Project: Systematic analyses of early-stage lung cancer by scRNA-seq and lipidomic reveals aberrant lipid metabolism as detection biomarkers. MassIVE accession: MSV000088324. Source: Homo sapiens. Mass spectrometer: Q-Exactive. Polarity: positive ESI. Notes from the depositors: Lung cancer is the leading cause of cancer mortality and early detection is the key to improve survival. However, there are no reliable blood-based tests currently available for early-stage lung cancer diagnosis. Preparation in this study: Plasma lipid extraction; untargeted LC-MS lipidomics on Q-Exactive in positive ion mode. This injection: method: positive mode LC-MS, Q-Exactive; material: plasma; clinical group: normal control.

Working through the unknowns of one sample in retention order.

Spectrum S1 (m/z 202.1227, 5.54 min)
# Strong (>10%)
202.1231 [precursor],174.0918 [C11H12NO+]
# Weak (<10%)
175.0951
Best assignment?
[M+H]+ of C13H15NO; best candidate, uncertain: 6-ethoxy-2,4-dimethylquinoline, CCOc1ccc2nc(C)cc(C)c2c1.
Candidates for C13H15NO [M+H]+, with the chance of each: 6-ethoxy-2,4-dimethylquinoline, CCOc1ccc2nc(C)cc(C)c2c1 (0.66); not listed (0.34)

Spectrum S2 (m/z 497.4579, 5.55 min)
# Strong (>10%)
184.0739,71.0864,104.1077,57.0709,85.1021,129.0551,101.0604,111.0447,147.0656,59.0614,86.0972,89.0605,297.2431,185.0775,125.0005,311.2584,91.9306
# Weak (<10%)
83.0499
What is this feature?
Small ions: 104.1077 C5H14NO+, 89.0605 C4H9O2+, 86.0972 C5H12N+, 85.1021 C6H13+, 71.0864 C5H11+, 59.0614 C2H7N2+, 57.0709 C4H9+. Often a marker: 104.1077 (choline), 89.0605 (polyethylene glycol unit); isomers are possible. Formula: undetermined. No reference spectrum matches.

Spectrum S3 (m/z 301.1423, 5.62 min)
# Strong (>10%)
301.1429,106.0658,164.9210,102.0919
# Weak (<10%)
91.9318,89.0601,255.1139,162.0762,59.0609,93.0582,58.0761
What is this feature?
Small ions: 106.0658 C7H8N+, 89.0601 C4H9O2+, 59.0609 C2H7N2+. Often a marker: 89.0601 (polyethylene glycol unit); isomers are possible. Formula: undetermined. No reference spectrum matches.

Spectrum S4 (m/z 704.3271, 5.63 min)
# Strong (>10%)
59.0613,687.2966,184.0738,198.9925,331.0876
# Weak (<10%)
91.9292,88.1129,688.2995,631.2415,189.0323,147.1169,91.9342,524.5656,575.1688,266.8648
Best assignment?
Small ions: 88.1129 C5H14N+, 59.0613 C2H7N2+. Formula: undetermined. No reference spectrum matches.

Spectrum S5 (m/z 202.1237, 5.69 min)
# Strong (>10%)
202.1230 [precursor],174.0917 [C11H12NO+]
# Weak (<10%)
175.0953
Identity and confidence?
[M+H]+ of C13H15NO; best candidate, uncertain: 6-ethoxy-2,4-dimethylquinoline, CCOc1ccc2nc(C)cc(C)c2c1.
Candidates for C13H15NO [M+H]+, with the chance of each: 6-ethoxy-2,4-dimethylquinoline, CCOc1ccc2nc(C)cc(C)c2c1 (0.66); not listed (0.34)

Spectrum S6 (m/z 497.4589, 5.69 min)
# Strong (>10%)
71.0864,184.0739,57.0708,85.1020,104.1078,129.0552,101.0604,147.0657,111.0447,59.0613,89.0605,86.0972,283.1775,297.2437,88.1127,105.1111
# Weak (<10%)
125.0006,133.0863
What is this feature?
Small ions: 104.1078 C5H14NO+, 89.0605 C4H9O2+, 88.1127 C5H14N+, 86.0972 C5H12N+, 85.1020 C6H13+, 71.0864 C5H11+, 59.0613 C2H7N2+, 57.0708 C4H9+. Often a marker: 104.1078 (choline), 89.0605 (polyethylene glycol unit); isomers are possible. Formula: undetermined. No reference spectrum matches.

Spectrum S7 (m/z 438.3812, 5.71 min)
# Strong (>10%)
102.1284,239.1492 [C10H23O6+],89.0605,59.0613
# Weak (<10%)
133.0862,90.9772,103.1320,60.0815
Identity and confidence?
Tentative composition C23H52NO6+. Likely class: Organooxygen compounds.

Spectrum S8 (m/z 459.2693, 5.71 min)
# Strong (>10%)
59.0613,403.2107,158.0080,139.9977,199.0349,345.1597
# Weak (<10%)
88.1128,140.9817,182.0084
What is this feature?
Precursor loses C4H8 to 403.2107. Small ions: 88.1128 C5H14N+, 59.0613 C2H7N2+. Formula candidates: C22H39N2O8+, score 0.10. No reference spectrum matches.
